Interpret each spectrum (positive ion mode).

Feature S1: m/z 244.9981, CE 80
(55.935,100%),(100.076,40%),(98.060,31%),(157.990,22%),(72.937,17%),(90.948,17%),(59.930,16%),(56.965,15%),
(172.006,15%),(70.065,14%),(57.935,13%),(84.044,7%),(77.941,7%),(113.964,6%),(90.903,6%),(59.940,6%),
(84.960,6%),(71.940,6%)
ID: Probably not a sample metabolite as such: iron adduct ion, FeC7H11NO5+. Confidence 0.70.

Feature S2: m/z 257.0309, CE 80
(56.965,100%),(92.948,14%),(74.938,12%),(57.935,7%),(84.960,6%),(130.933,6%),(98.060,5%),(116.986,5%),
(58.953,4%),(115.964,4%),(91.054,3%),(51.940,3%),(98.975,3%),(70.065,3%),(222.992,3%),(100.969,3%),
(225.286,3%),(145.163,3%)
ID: Likely inorganic or metal-containing ion. Confidence 0.80.

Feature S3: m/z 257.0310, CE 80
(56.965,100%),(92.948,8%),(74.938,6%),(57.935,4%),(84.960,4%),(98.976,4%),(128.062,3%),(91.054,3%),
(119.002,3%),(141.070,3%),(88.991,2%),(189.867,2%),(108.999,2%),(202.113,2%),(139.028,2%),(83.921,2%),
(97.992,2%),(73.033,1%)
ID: Likely inorganic or metal-containing ion. Confidence 0.80.

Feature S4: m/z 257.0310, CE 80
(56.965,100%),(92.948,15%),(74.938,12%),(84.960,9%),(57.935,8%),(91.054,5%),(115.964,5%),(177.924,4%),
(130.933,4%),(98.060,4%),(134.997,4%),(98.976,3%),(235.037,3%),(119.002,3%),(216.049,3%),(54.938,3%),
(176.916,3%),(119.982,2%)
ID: Likely inorganic or metal-containing ion. Confidence 0.80.

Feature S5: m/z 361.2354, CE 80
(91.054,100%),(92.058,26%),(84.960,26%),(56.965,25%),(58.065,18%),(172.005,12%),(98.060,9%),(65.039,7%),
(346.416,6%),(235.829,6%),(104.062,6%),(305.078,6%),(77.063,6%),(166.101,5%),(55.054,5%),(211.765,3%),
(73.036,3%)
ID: Ion formula C20H34NaO4+; adduct and structure open. This ion alone may not settle the call. Some main peaks are unassigned, so the spectrum may be mixed.

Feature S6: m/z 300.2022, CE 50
(89.060,100%) [C4H9O2+],(101.950,27%),(137.971,24%),(119.961,21%),(199.075,12%),(82.945,9%),(80.948,9%),(219.029,7%),
(84.960,7%),(163.885,6%),(57.070,6%) [C4H9+],(155.981,5%),(160.987,5%),(221.831,4%),(154.142,4%),(275.051,4%),
(126.074,4%),(199.135,4%)
ID: Tentatively Hexaethylene glycol, OCCOCCOCCOCCOCCOCCO (C12H26O7, [M+NH4]+). Confidence 0.62.
Candidates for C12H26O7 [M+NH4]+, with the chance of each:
- 0.62 Hexaethylene glycol, OCCOCCOCCOCCOCCOCCO
- 0.38 other

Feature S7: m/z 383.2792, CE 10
(271.154,100%) [C14H23O5+],(383.278,32%) [precursor],(283.953,10%),(173.079,10%),(314.847,9%),(336.972,8%),(359.910,7%),(80.948,5%),
(301.964,4%),(257.030,4%),(268.983,4%),(314.985,3%),(228.998,3%),(165.091,3%),(122.057,3%),(230.993,3%),
(235.910,2%),(133.086,2%)
ID: Ion C22H39O5+, likely [M+H]+ of C22H38O5; structure open. Confidence 0.76.
Candidates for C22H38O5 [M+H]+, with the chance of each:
- 0.37 Triton X-45(n=4), CC(C)(C)CC(C)(C)c1ccc(OCCOCCOCCOCCO)cc1
- 0.63 other

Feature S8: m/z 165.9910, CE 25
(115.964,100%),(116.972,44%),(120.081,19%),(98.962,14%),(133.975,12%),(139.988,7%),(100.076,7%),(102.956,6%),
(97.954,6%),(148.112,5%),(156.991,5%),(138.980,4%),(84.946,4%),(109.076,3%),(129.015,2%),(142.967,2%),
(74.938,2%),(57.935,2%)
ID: Likely inorganic or metal-containing ion. Confidence 0.80.

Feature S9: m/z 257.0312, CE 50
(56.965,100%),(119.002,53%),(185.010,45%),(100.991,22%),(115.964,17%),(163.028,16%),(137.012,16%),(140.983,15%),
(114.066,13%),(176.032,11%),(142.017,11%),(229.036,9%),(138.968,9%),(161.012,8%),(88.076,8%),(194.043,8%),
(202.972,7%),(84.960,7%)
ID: Likely inorganic or metal-containing ion. A better scan would help confirm this. Confidence 0.78.

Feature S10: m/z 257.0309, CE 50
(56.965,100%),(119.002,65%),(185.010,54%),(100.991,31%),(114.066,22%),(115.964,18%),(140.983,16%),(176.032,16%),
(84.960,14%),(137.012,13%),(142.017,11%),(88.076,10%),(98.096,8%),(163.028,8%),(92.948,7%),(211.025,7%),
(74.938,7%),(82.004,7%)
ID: Likely inorganic or metal-containing ion. A better scan would help confirm this. Confidence 0.78.

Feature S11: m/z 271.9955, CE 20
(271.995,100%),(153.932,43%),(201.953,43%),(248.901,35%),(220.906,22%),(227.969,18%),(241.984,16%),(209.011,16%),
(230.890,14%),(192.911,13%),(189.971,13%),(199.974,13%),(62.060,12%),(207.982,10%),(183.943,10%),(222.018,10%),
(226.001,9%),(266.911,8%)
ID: Likely inorganic or metal-containing ion. Confidence 0.80.

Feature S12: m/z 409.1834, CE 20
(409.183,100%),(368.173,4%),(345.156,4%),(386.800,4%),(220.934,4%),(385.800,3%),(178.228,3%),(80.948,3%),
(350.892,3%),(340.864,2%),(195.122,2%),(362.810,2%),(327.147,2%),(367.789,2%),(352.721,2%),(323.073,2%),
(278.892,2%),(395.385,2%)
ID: Best ion formula, uncertain: C16H34KO9+. This ion alone may not settle the call.

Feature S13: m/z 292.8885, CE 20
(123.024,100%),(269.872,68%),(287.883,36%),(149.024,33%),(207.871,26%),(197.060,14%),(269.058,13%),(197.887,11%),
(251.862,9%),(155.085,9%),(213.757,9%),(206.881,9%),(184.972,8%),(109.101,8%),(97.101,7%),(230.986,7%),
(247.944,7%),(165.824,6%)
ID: Likely inorganic or metal-containing ion. A better scan would help confirm this. Confidence 0.78.

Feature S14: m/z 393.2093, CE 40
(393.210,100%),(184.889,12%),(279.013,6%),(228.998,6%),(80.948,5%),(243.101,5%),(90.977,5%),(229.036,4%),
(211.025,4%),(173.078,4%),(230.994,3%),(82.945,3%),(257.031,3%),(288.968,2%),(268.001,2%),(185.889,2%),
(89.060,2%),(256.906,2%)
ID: Ion C16H34NaO9+, likely [M+Na]+ of C16H34O9; structure open.

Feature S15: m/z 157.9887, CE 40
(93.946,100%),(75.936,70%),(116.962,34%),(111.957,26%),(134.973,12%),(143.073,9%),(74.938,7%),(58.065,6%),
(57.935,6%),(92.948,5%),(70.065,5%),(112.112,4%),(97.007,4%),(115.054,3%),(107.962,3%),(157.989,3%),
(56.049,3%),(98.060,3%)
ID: Likely inorganic or metal-containing ion. Confidence 0.80.

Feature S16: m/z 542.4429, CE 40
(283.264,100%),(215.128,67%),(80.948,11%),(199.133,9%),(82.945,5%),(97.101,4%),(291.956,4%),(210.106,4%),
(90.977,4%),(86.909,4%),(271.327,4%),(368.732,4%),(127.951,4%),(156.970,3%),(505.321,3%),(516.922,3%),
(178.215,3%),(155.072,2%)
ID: Ranked ion formulas (unconfirmed): C31H60NO6+ (score 0.47, explains 45%). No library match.

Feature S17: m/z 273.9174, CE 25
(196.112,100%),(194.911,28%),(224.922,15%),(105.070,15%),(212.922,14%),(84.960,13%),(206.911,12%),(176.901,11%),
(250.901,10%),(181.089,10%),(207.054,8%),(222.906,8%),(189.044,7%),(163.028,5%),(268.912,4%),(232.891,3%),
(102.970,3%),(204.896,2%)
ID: Likely inorganic or metal-containing ion. Confidence 0.80.

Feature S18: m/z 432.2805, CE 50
(89.060,100%) [C4H9O2+ (*CCOCCO)],(80.948,39%),(228.998,23%),(90.977,19%),(133.086,13%) [C6H13O3+ (*CCOCCOCCO)],(82.945,10%),(198.988,9%),(229.036,7%),
(229.997,6%),(298.946,6%),(344.951,6%),(184.888,6%),(370.778,6%),(160.021,6%),(127.036,6%),(405.862,5%),
(371.101,5%),(221.120,4%)
ID: Likely Nonaethylene glycol, OCCOCCOCCOCCOCCOCCOCCOCCOCCO (C18H38O10, [M+NH4]+). A better scan would help confirm this. Confidence 0.70.
Candidates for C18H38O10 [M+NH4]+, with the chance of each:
- 0.70 Nonaethylene glycol, OCCOCCOCCOCCOCCOCCOCCOCCOCCO
- 0.30 other

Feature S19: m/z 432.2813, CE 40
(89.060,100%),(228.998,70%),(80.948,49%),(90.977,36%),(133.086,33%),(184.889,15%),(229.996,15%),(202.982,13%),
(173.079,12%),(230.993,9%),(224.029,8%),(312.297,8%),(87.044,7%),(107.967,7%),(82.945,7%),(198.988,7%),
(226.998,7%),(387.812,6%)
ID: Likely Nonaethylene glycol, OCCOCCOCCOCCOCCOCCOCCOCCOCCO (C18H38O10, [M+NH4]+).

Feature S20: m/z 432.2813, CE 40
(89.060,100%) [C4H9O2+ (*CCOCCO)],(133.086,28%) [C6H13O3+ (*CCOCCOCCO)],(80.948,12%),(87.044,6%) [C4H7O2+],(232.928,6%),(220.906,6%),(178.229,5%),(90.977,4%),
(387.153,4%),(186.923,4%),(128.167,4%),(403.744,3%),(136.048,3%),(154.943,3%),(216.132,3%),(225.828,3%),
(214.995,3%),(123.907,3%)
ID: Likely Nonaethylene glycol, OCCOCCOCCOCCOCCOCCOCCOCCOCCO (C18H38O10, [M+NH4]+). A better scan would help confirm this. Confidence 0.70.
Candidates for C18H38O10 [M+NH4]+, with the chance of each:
- 0.70 Nonaethylene glycol, OCCOCCOCCOCCOCCOCCOCCOCCOCCO
- 0.30 other

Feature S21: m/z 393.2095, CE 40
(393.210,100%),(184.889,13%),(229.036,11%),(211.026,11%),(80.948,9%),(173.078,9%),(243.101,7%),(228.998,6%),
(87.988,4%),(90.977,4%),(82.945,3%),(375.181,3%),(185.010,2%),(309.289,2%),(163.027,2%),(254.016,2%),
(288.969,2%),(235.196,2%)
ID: Ion formula C16H34NaO9+; adduct and structure open. This ion alone may not settle the call.

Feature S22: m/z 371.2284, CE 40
(89.060,100%) [C4H9O2+],(133.086,11%) [C6H13O3+],(90.977,10%),(325.330,8%),(80.948,6%),(87.044,4%) [C4H7O2+],(326.334,4%),(268.264,4%),
(91.058,4%),(302.819,3%),(232.929,3%),(84.960,3%),(82.945,3%),(296.870,3%),(278.863,3%),(284.808,3%),
(248.869,3%),(73.047,3%)
ID: Tentatively Octaethylene glycol, OCCOCCOCCOCCOCCOCCOCCOCCO (C16H34O9, [M+H]+). A better scan would help confirm this. Confidence 0.64.
Candidates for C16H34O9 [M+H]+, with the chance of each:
- 0.64 Octaethylene glycol, OCCOCCOCCOCCOCCOCCOCCOCCO
- 0.36 other

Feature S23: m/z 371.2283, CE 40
(89.060,100%) [C4H9O2+],(80.948,14%),(133.086,14%) [C6H13O3+],(178.227,9%),(90.977,5%),(91.058,4%),(87.044,4%),(84.960,4%),
(284.809,3%),(82.945,3%),(101.060,3%),(296.871,2%),(284.255,2%),(302.819,2%),(268.264,2%),(198.018,2%),
(76.017,2%),(75.938,2%)
ID: Tentatively Octaethylene glycol, OCCOCCOCCOCCOCCOCCOCCOCCO (C16H34O9, [M+H]+). A better scan would help confirm this. Confidence 0.64.
Candidates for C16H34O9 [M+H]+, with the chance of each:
- 0.64 Octaethylene glycol, OCCOCCOCCOCCOCCOCCOCCOCCO
- 0.36 other

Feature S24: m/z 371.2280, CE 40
(89.060,100%) [C4H9O2+],(90.977,23%),(80.948,19%),(133.086,11%) [C6H13O3+],(221.056,10%),(82.945,9%),(184.889,9%),(101.060,9%) [C5H9O2+],
(228.998,8%),(173.079,7%),(220.906,6%),(202.039,5%),(129.055,5%) [C6H9O3+],(229.036,5%),(57.070,5%) [C4H9+],(230.992,4%),
(234.992,4%),(83.086,4%) [C6H11+]
ID: Tentatively Octaethylene glycol, OCCOCCOCCOCCOCCOCCOCCOCCO (C16H34O9, [M+H]+). Confidence 0.66.
Candidates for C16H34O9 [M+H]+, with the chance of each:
- 0.66 Octaethylene glycol, OCCOCCOCCOCCOCCOCCOCCOCCO
- 0.34 other

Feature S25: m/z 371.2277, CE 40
(89.060,100%) [C4H9O2+],(80.948,21%),(90.977,18%),(133.086,13%) [C6H13O3+],(228.998,9%),(230.993,9%),(184.889,8%),(221.057,7%),
(173.078,7%),(84.960,7%),(192.910,6%),(129.055,6%) [C6H9O3+],(87.044,6%) [C4H7O2+],(101.060,6%) [C5H9O2+],(229.035,6%),(220.906,5%),
(82.945,5%),(173.997,5%)
ID: Tentatively Octaethylene glycol, OCCOCCOCCOCCOCCOCCOCCOCCO (C16H34O9, [M+H]+). Confidence 0.68.
Candidates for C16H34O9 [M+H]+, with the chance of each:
- 0.68 Octaethylene glycol, OCCOCCOCCOCCOCCOCCOCCOCCO
- 0.32 other

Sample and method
Source given for the study: Homo sapiens
Study: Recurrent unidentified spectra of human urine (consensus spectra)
